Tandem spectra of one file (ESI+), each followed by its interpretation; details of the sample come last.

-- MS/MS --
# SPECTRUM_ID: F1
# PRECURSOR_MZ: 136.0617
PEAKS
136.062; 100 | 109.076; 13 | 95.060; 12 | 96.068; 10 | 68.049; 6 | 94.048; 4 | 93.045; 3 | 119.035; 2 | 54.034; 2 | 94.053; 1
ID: Ion formula C5H6N5+; adduct and structure open. RT = 1.0 min

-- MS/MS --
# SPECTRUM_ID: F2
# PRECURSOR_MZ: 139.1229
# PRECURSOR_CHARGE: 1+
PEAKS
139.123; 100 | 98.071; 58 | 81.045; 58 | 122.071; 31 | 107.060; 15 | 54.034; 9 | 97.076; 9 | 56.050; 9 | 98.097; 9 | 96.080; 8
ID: Ion C8H15N2+, likely [M+H]+ of C8H14N2; structure open. This scan alone may not settle the call. RT = 1.0 min.
Annotated peaks: 139.123: C8H15N2+ precursor | 98.097: C6H12N+ loss of C2H3N | 97.076: C5H9N2+ loss of C3H6 | 96.080: C6H10N+ loss of C2H5N | 81.045: C4H5N2+ loss of C4H10 | 56.050: C3H6N+ loss of C5H9N | 54.034: C3H4N+ loss of C5H11N

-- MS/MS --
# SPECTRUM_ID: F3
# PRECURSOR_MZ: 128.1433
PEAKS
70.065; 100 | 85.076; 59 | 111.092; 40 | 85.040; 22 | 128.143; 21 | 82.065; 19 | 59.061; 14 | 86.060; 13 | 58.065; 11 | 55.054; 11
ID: Ion C8H18N+, likely [M+H]+ of C8H17N; structure open. RT = 1.0 min

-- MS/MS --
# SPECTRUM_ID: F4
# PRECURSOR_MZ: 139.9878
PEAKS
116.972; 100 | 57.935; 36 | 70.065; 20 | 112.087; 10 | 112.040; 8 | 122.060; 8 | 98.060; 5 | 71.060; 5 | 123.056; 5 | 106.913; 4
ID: Likely inorganic or metal-containing ion. RT = 1.0 min

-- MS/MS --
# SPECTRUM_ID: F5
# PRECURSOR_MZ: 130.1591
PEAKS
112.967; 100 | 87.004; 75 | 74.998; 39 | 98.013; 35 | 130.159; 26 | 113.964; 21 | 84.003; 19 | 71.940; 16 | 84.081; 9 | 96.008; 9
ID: Tentative composition C8H20N+. This scan alone may not settle the call. Some main peaks are unassigned, so the spectrum may be mixed. RT = 1.0 min

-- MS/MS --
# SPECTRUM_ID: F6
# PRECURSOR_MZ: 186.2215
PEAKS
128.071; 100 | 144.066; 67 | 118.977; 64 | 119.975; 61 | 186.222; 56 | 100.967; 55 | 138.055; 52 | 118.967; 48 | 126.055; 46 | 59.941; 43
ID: Tentative composition C12H28N+. Some main peaks are unassigned, so the spectrum may be mixed. RT = 1.0 min

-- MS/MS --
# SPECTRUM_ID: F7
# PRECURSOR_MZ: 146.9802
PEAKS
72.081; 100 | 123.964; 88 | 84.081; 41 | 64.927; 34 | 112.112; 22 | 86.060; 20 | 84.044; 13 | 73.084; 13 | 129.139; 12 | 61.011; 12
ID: Likely inorganic or metal-containing ion. This scan alone may not settle the call. RT = 1.0 min

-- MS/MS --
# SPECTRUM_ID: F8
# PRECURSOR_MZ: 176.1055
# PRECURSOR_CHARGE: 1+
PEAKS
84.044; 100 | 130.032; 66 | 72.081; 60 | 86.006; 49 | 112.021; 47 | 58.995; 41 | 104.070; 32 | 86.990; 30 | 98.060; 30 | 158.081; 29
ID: Ion C11H14NO+, likely [M+H]+ of C11H13NO; structure open. Some main peaks are unassigned, so the spectrum may be mixed. RT = 1.0 min

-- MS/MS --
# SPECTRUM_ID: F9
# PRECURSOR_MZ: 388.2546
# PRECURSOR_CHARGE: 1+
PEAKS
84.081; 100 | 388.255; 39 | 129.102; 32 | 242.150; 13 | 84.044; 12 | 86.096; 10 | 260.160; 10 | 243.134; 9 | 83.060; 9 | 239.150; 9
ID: Tentatively Lys-Gln-Ile, CCC(C)C(NC(=O)C(CCC(N)=O)NC(=O)C(N)CCCCN)C(=O)O or a related isomer (C17H33N5O5, [M+H]+). This scan alone may not settle the call. RT = 1.1 min.
Annotated peaks: 388.255: C17H34N5O5+ precursor | 260.160: C11H22N3O4+ loss of C6H12N2O | 243.134: C11H19N2O4+ loss of C6H15N3O | 242.150: C11H20N3O3+ loss of C6H14N2O2 | 239.150: C11H19N4O2+ loss of C6H15NO3 | 129.102: C6H13N2O+ | 86.096: C5H12N+ | 84.081: C5H10N+ | 84.044: C4H6NO+ | 83.060: C4H7N2+

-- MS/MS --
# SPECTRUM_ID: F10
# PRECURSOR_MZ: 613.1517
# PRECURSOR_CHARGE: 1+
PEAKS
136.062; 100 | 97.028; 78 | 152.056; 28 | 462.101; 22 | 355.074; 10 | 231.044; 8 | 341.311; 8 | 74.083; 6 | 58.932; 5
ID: Ion C20H26N10O11P+, likely [M+H]+ of C20H25N10O11P; structure open. RT = 1.1 min.
Annotated peaks: 152.056: C5H6N5O+ | 136.062: C5H6N5+ | 97.028: C5H5O2+
Ranked candidates for C20H25N10O11P [M+H]+: Nc1nc2c(ncn2C2OC(CO)C(OP(=O)(O)OCC3OC(n4cnc5c(N)ncnc54)C(O)C3O)C2O)c(=O)[nH]1 (14%) | Nc1nc2c(ncn2C2OC(CO)C(O)C2OP(=O)(O)OCC2OC(n3cnc4c(N)ncnc43)C(O)C2O)c(=O)[nH]1 (10%) | Nc1nc2c(ncn2C2OC(COP(=O)(O)OC3C(CO)OC(n4cnc5c(N)ncnc54)C3O)C(O)C2O)c(=O)[nH]1 (8%) | something else (68%)

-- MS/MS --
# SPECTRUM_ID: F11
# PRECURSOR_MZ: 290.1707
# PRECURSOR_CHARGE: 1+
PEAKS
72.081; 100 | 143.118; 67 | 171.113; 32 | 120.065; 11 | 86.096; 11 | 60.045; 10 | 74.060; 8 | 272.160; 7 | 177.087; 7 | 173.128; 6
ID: Tentatively Val-Ala-Thr, CC(NC(=O)C(N)C(C)C)C(=O)NC(C(=O)O)C(C)O or a related isomer (C12H23N3O5, [M+H]+). RT = 1.1 min.
Annotated peaks: 272.160: C12H22N3O4+ loss of H2O | 177.087: C6H13N2O4+ loss of C6H11NO | 173.128: C8H17N2O2+ loss of C4H7NO3 | 171.113: C8H15N2O2+ loss of C4H9NO3 | 143.118: C7H15N2O+ loss of C5H9NO4 | 120.065: C4H10NO3+ loss of C8H14N2O2 | 86.096: C5H12N+ | 74.060: C3H8NO+ | 72.081: C4H10N+ | 60.045: C2H6NO+
Ranked candidates for C12H23N3O5 [M+H]+: Val-Ala-Thr, CC(NC(=O)C(N)C(C)C)C(=O)NC(C(=O)O)C(C)O (58%) | Ala-Val-Thr, CC(N)C(=O)NC(C(=O)NC(C(=O)O)C(C)O)C(C)C (3%) | something else (39%)

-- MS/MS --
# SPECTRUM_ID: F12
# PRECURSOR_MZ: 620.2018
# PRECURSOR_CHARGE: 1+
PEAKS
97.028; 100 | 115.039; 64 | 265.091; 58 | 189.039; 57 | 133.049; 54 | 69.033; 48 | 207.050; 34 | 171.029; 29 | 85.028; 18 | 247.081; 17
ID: Ion C22H38NO19+, likely [M+NH4]+ of C22H34O19; structure open. RT = 1.1 min.
Annotated peaks: 265.091: C10H17O8+ | 247.081: C10H15O7+ | 207.050: C7H11O7+ | 189.039: C7H9O6+ | 171.029: C7H7O5+ | 133.049: C5H9O4+ | 115.039: C5H7O3+ | 97.028: C5H5O2+ | 85.028: C4H5O2+ | 69.033: C4H5O+
Ranked candidates for C22H34O19 [M+NH4]+: Ribocitrin, O=C(O)CCC(CC(=O)O)(OC1OC(CO)C(OC2OC(CO)C(O)C2OC2OC(CO)C(O)C2O)C1O)C(=O)O (43%) | O=C(O)CCC(CC(=O)O)(OC1OC(CO)C(OC2OC(CO)C(O)C2O)C1OC1OC(CO)C(O)C1O)C(=O)O (11%) | something else (46%)

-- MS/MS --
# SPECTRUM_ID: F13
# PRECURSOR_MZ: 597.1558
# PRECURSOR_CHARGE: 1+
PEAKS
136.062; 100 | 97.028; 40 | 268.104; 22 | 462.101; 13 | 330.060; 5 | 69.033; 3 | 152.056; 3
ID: Tentatively Nc1ncnc2c1ncn2C1OC(COP(=O)(O)OC2C(CO)OC(n3cnc4c(N)ncnc43)C2O)C(O)C1O or a related isomer (C20H25N10O10P, [M+H]+). RT = 1.1 min.
Annotated peaks: 268.104: C10H14N5O4+ | 136.062: C5H6N5+ | 97.028: C5H5O2+
Ranked candidates for C20H25N10O10P [M+H]+: Nc1ncnc2c1ncn2C1OC(COP(=O)(O)OC2C(CO)OC(n3cnc4c(N)ncnc43)C2O)C(O)C1O (32%) | Nc1ncnc2c1ncn2C1OC(COP(=O)(O)OC2C(O)C(CO)OC2n2cnc3c(N)ncnc32)C(O)C1O (10%) | Nc1ncnc2c1ncn2C1OC(COP(=O)(O)OCC2OC(n3cnc4c(N)ncnc43)C(O)C2O)C(O)C1O (4%) | COC1OC(n2cnc3c(N)ncnc32)C(O)C1OP(=O)(O)OCC1OC(n2cnc3c(N)ncnc32)C(O)C1O (4%) | something else (50%)

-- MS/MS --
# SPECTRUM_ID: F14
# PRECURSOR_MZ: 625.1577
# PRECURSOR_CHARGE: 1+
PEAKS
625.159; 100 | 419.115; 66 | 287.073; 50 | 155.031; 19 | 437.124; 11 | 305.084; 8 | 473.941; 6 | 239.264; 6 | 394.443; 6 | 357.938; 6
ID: Ion C22H34NaO19+, likely [M+Na]+ of C22H34O19; structure open. RT = 1.1 min.
Annotated peaks: 625.159: C22H34NaO19+ precursor | 437.124: C15H26NaO13+ loss of C7H8O6 | 419.115: C15H24NaO12+ | 305.084: C10H18NaO9+ | 287.073: C10H16NaO8+ | 155.031: C5H8NaO4+
Ranked candidates for C22H34O19 [M+Na]+: Ribocitrin, O=C(O)CCC(CC(=O)O)(OC1OC(CO)C(OC2OC(CO)C(O)C2OC2OC(CO)C(O)C2O)C1O)C(=O)O (46%) | O=C(O)CCC(CC(=O)O)(OC1OC(CO)C(OC2OC(CO)C(O)C2O)C1OC1OC(CO)C(O)C1O)C(=O)O (18%) | something else (36%)

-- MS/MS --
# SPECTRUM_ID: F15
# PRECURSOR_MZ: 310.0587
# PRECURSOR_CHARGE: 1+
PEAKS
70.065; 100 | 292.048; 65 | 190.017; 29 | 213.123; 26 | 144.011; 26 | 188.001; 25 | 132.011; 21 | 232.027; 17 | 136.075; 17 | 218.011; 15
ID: Ion C10H16NO8S+, likely [M+H]+ of C10H15NO8S; structure open. This scan alone may not settle the call. RT = 1.1 min.
Annotated peaks: 292.048: C10H14NO7S+ loss of H2O | 232.027: C8H10NO5S+ loss of C2H6O3 | 218.011: C7H8NO5S+ loss of C3H8O3 | 190.017: C6H8NO4S+ loss of C4H8O4 | 188.001: C6H6NO4S+ loss of C4H10O4 | 144.011: C5H6NO2S+ loss of C5H10O6 | 136.075: C8H10NO+ loss of C2H6O7S | 132.011: C4H6NO2S+ loss of C6H10O6 | 70.065: C4H8N+

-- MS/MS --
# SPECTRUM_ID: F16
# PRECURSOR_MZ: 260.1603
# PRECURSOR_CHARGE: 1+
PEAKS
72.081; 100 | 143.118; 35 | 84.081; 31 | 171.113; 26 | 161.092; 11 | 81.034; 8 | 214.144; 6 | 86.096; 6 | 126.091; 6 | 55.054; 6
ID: Tentatively Val-Ala-Ala, CC(NC(=O)C(C)NC(=O)C(N)C(C)C)C(=O)O or a related isomer (C11H21N3O4, [M+H]+). RT = 1.1 min.
Annotated peaks: 171.113: C8H15N2O2+ loss of C3H7NO2 | 161.092: C6H13N2O3+ loss of C5H9NO | 143.118: C7H15N2O+ loss of C4H7NO3 | 126.091: C7H12NO+ loss of C4H10N2O3 | 86.096: C5H12N+ loss of C6H10N2O4 | 84.081: C5H10N+ loss of C6H12N2O4 | 81.034: C5H5O+ loss of C6H17N3O3 | 72.081: C4H10N+ loss of C7H12N2O4 | 55.054: C4H7+
Ranked candidates for C11H21N3O4 [M+H]+: Val-Ala-Ala, CC(NC(=O)C(C)NC(=O)C(N)C(C)C)C(=O)O (69%) | something else (31%)

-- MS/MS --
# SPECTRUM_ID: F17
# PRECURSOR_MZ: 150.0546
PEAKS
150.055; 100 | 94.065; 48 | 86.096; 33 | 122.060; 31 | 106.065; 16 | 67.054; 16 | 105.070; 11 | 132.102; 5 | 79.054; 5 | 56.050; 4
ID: Likely Pyridoxal, Cc1ncc(CO)c(C=O)c1O (C8H9NO3, [M+H-H2O]+). RT = 1.1 min.
Annotated peaks: 150.055: C8H8NO2+ precursor | 122.060: C7H8NO+ loss of CO | 106.065: C7H8N+ loss of CO2 | 94.065: C6H8N+ loss of C2O2 | 79.054: C6H7+ loss of C2HNO2 | 67.054: C5H7+ loss of C3HNO2
Ranked candidates for C8H9NO3 [M+H-H2O]+: Pyridoxal, Cc1ncc(CO)c(C=O)c1O (73%) | something else (27%)

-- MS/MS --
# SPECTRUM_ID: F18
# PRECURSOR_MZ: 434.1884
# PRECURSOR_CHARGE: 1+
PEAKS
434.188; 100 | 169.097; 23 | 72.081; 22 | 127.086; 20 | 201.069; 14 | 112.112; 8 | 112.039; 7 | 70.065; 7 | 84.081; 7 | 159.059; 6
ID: Ion C17H32N5O4S2+, likely [M+H]+ of C17H31N5O4S2; structure open. RT = 1.1 min.
Annotated peaks: 434.188: C17H32N5O4S2+ precursor | 169.097: C8H13N2O2+ | 159.059: C6H11N2OS+ | 127.086: C6H11N2O+ | 112.112: C7H14N+ | 112.039: C5H6NO2+ | 84.081: C5H10N+ | 72.081: C4H10N+ | 70.065: C4H8N+

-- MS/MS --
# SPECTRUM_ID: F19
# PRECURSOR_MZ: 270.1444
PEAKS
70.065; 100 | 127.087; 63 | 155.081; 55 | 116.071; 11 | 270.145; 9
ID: Likely Gly-Pro-Pro, NCC(=O)N1CCCC1C(=O)N1CCCC1C(=O)O or a close isomer (C12H19N3O4, [M+H]+). RT = 1.1 min.
Annotated peaks: 270.145: C12H20N3O4+ precursor | 155.081: C7H11N2O2+ loss of C5H9NO2 | 127.087: C6H11N2O+ loss of C6H9NO3 | 116.071: C5H10NO2+ loss of C7H10N2O2 | 70.065: C4H8N+
Ranked candidates for C12H19N3O4 [M+H]+: Gly-Pro-Pro, NCC(=O)N1CCCC1C(=O)N1CCCC1C(=O)O (81%) | something else (19%)

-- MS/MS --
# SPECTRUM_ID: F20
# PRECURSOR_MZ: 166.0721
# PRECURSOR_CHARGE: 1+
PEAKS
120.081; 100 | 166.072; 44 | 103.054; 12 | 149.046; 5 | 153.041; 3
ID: Tentative composition C6H8N5O+. Some main peaks are unassigned, so the spectrum may be mixed. RT = 1.1 min

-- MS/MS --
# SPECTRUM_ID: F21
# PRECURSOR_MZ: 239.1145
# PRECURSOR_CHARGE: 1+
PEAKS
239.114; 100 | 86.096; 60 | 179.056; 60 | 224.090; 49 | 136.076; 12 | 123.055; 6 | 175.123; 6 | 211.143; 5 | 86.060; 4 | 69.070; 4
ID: Candidate ion formulas, none certain: C10H15N4O3+ (77% of fragment height). Low-mass fragments fit 136.076 C8H10NO+, 123.055 C6H7N2O+, 86.096 C5H12N+, 86.060 C4H8NO+, 69.070 C5H9+. Possible markers: 136.076 (tyrosine immonium), 86.096 (leucine or isoleucine immonium). RT = 1.2 min

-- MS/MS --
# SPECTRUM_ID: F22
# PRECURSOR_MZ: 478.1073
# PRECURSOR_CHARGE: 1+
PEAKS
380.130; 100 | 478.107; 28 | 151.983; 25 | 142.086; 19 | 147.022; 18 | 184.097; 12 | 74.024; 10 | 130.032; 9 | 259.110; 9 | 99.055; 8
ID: Precursor loses H3PO4 to 380.130. Low-mass fragments fit 142.086 C7H12NO2+, 99.055 C4H7N2O+, 74.024 C2H4NO2+. RT = 1.2 min

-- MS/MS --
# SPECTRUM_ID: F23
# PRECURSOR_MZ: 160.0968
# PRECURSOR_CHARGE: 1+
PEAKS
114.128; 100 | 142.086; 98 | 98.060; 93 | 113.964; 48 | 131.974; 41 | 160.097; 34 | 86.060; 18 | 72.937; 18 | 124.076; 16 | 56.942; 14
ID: Ion C7H14NO3+, likely [M+H]+ of C7H13NO3; structure open. RT = 1.2 min.
Annotated peaks: 160.097: C7H14NO3+ precursor | 142.086: C7H12NO2+ loss of H2O | 124.076: C7H10NO+ loss of 2 H2O | 98.060: C5H8NO+ loss of C2H6O2 | 86.060: C4H8NO+ loss of C3H6O2
Ranked candidates for C7H13NO3 [M+H]+: 1-(2,3-dihydroxypropyl)pyrrolidin-2-one, O=C1CCCN1CC(O)CO (in silico) (12%) | something else (88%)

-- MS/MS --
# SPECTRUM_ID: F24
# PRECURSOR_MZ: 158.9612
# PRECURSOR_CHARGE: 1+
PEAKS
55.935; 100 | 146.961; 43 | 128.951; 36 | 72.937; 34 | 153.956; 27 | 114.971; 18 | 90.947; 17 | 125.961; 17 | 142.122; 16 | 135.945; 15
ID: Likely inorganic or metal-containing ion. RT = 1.2 min

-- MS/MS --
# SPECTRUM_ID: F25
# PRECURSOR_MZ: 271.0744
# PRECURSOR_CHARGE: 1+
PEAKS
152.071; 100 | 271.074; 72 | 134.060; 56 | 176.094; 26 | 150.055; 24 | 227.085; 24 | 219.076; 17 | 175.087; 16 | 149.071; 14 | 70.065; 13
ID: Tentatively Cc1ncc(CO)c(C2NC(C(=O)O)CS2)c1O (C11H14N2O4S, [M+H]+). RT = 1.2 min.
Annotated peaks: 271.074: C11H15N2O4S+ precursor | 227.085: C10H15N2O2S+ loss of CO2 | 219.076: C11H11N2O3+ loss of H4OS | 176.094: C10H12N2O+• | 175.087: C10H11N2O+ loss of CH4O3S | 152.071: C8H10NO2+ loss of C3H5NO2S | 150.055: C8H8NO2+ loss of C3H7NO2S | 149.071: C8H9N2O+ loss of C3H6O3S | 134.060: C8H8NO+ loss of C3H7NO3S | 70.065: C4H8N+
Ranked candidates for C11H14N2O4S [M+H]+: Cc1ncc(CO)c(C2NC(C(=O)O)CS2)c1O (55%) | Cc1ncc(CO)c(C=NC(CS)C(=O)O)c1O (in silico) (7%) | something else (38%)

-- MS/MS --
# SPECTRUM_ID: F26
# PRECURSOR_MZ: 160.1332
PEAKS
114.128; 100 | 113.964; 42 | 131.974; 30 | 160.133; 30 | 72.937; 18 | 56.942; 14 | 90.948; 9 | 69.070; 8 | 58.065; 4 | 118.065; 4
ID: Ion formula C8H18NO2+; adduct and structure open. RT = 1.2 min

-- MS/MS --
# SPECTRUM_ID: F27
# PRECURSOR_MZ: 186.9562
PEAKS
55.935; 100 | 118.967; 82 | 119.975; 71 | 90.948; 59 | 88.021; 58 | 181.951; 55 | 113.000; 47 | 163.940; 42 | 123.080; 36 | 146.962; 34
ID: Likely inorganic or metal-containing ion. RT = 1.3 min

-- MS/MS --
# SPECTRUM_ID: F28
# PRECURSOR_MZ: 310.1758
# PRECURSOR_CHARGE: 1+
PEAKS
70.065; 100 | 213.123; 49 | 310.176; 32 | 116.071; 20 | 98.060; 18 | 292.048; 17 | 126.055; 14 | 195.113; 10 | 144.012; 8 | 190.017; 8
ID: Likely Pro-Pro-Pro, O=C(O)C1CCCN1C(=O)C1CCCN1C(=O)C1CCCN1 or a close isomer (C15H23N3O4, [M+H]+). RT = 1.3 min.
Annotated peaks: 310.176: C15H24N3O4+ precursor | 213.123: C10H17N2O3+ loss of C5H7NO | 195.113: C10H15N2O2+ loss of C5H9NO2 | 126.055: C6H8NO2+ loss of C9H16N2O2 | 116.071: C5H10NO2+ loss of C10H14N2O2 | 98.060: C5H8NO+ | 70.065: C4H8N+
Ranked candidates for C15H23N3O4 [M+H]+: Pro-Pro-Pro, O=C(O)C1CCCN1C(=O)C1CCCN1C(=O)C1CCCN1 (76%) | something else (24%)

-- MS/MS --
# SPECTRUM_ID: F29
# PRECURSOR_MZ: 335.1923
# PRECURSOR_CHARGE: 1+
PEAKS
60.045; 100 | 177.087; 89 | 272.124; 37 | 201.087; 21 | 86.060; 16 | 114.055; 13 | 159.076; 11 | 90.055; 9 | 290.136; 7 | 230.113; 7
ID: Ion C13H27N4O6+, likely [M+NH4]+ of C13H23N3O6; structure open. RT = 1.3 min.
Annotated peaks: 272.124: C11H18N3O5+ loss of C2H9NO | 230.113: C9H16N3O4+ loss of C4H11NO2 | 201.087: C8H13N2O4+ loss of C5H14N2O2 | 177.087: C6H13N2O4+ loss of C7H14N2O2 | 159.076: C6H11N2O3+ loss of C7H16N2O3 | 114.055: C5H8NO2+ | 90.055: C3H8NO2+ | 86.060: C4H8NO+ | 60.045: C2H6NO+

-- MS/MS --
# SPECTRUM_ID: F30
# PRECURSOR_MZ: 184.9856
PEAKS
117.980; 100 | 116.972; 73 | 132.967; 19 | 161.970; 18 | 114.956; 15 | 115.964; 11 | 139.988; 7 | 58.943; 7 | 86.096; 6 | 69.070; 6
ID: Likely inorganic or metal-containing ion. RT = 1.3 min

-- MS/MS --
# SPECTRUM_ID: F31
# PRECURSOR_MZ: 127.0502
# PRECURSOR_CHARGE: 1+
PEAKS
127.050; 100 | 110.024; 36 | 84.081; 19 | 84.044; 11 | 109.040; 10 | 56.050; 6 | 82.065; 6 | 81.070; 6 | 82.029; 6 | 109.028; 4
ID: Likely Thymine, Cc1cnc(O)nc1O (C5H6N2O2, [M+H]+). RT = 1.3 min.
Annotated peaks: 127.050: C5H7N2O2+ precursor | 110.024: C5H4NO2+ loss of NH3 | 109.040: C5H5N2O+ loss of H2O | 84.044: C4H6NO+ loss of HNCO | 82.029: C4H4NO+ loss of CH3NO | 56.050: C3H6N+ loss of C2HNO2
Ranked candidates for C5H6N2O2 [M+H]+: Thymine, Cc1cnc(O)nc1O (87%) | something else (13%)

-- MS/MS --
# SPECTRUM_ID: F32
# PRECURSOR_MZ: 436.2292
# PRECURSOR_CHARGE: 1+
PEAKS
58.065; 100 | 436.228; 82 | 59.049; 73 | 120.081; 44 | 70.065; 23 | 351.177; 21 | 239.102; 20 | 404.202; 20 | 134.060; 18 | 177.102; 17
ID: Ion C19H30N7O5+, likely [M+H]+ of C19H29N7O5; structure open. This scan alone may not settle the call. RT = 1.4 min.
Annotated peaks: 436.228: C19H30N7O5+ precursor | 351.177: C15H23N6O4+ loss of C4H7NO | 239.102: C11H15N2O4+ loss of C8H15N5O | 177.102: C10H13N2O+ | 134.060: C8H8NO+ | 120.081: C8H10N+ | 70.065: C4H8N+ | 59.049: C3H7O+ | 58.065: C3H8N+
Ranked candidates for C19H29N7O5 [M+H]+: N=C(N)NCCCC(NC(=O)CNC(=O)C(Cc1ccccc1)NC(=O)CN)C(=O)O (in silico) (10%) | something else (90%)

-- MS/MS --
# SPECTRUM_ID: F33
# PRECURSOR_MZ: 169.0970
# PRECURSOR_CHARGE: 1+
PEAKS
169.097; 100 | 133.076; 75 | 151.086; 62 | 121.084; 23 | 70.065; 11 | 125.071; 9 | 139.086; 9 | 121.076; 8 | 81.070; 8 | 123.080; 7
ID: Ion C8H13N2O2+, likely [M+H]+ of C8H12N2O2; structure open. RT = 1.4 min.
Annotated peaks: 169.097: C8H13N2O2+ precursor | 151.086: C8H11N2O+ loss of H2O | 139.086: C7H11N2O+ loss of CH2O | 133.076: C8H9N2+ loss of 2 H2O | 125.071: C6H9N2O+ loss of C2H4O | 121.076: C7H9N2+ loss of CH4O2 | 81.070: C6H9+ loss of C2H4N2O2 | 70.065: C4H8N+ loss of C4H5NO2
Ranked candidates for C8H12N2O2 [M+H]+: 2-[5-(2-hydroxyethyl)pyrazin-2-yl]ethanol, OCCc1cnc(CCO)cn1 (44%) | 2-[3-(2-hydroxyethyl)pyrazin-2-yl]ethanol, OCCc1nccnc1CCO (4%) | something else (52%)

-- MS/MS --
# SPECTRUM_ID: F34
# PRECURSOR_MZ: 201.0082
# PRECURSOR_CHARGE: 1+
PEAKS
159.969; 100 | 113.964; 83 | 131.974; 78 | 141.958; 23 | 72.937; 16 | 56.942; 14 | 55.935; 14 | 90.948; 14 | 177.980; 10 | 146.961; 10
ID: Likely inorganic or metal-containing ion. RT = 1.4 min

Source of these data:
Sample origin: Mus musculus
Acquired on: Q Exactive
Genotype: wild type
Material: cecum
Extract: 70% methanol
Title: BAAT knockout mouse metabolome
MassIVE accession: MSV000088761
